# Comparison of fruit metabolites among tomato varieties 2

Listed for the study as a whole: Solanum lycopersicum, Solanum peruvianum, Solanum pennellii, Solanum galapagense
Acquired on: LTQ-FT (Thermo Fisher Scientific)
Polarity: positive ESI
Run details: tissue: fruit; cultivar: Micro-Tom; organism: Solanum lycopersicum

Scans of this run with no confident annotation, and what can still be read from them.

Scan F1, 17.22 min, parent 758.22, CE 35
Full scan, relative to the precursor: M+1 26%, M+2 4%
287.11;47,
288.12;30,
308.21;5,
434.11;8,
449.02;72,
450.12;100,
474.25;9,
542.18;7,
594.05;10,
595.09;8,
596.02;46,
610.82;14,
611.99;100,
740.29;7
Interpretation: Ion formula C33H41O20+; adduct and structure open. What was isolated is the M+1 isotope of that ion.

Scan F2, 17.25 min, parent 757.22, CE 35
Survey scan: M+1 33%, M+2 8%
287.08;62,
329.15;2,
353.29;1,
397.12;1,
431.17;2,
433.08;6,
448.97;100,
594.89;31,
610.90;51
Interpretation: Ion formula C33H41O20+; adduct and structure open. A better scan would help confirm this.

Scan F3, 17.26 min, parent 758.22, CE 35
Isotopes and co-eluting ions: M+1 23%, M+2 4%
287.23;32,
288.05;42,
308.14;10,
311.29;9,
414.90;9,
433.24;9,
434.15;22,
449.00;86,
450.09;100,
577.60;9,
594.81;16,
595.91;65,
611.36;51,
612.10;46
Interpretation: Ion formula C33H41O20+; adduct and structure open. What was isolated is the M+1 isotope of that ion.

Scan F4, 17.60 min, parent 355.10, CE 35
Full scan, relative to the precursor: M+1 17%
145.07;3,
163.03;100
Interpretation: Ion formula C16H19O9+; adduct and structure open. A better scan would help confirm this.

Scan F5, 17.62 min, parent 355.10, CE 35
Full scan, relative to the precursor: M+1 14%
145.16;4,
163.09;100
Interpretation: Ion formula C16H19O9+; adduct and structure open. A better scan would help confirm this.

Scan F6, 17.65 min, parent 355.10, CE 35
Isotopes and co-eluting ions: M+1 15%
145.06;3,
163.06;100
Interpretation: Likely Chlorogenic Acid, O=C(C=Cc1ccc(O)c(O)c1)OC1CC(O)(C(=O)O)CC(O)C1O or a close isomer (C16H18O9, [M+H]+). A better scan would help confirm this.
Candidates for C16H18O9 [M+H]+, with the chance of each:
Chlorogenic Acid, O=C(C=Cc1ccc(O)c(O)c1)OC1CC(O)(C(=O)O)CC(O)C1O 43%
Cryptochlorogenic acid, O=C(C=Cc1ccc(O)c(O)c1)OC1C(O)CC(O)(C(=O)O)CC1O 10%
1-Caffeoylquinic acid, O=C(C=Cc1ccc(O)c(O)c1)OC1(C(=O)O)CC(O)C(O)C(O)C1 8%
O=C(C=Cc1ccc(O)c(O)c1)OC1CC(O)C(C(=O)O)C(O)C1O 3%
O=C(C=Cc1ccc(O)c(O)c1)OC(=O)C1(O)CC(O)C(O)C(O)C1 3%
other 33%

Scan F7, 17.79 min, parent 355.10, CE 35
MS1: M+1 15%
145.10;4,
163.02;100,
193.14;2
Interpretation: Ion formula C16H19O9+; adduct and structure open. A better scan would help confirm this.

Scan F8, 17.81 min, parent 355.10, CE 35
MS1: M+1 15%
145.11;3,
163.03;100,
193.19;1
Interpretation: Ion formula C16H19O9+; adduct and structure open. A better scan would help confirm this.
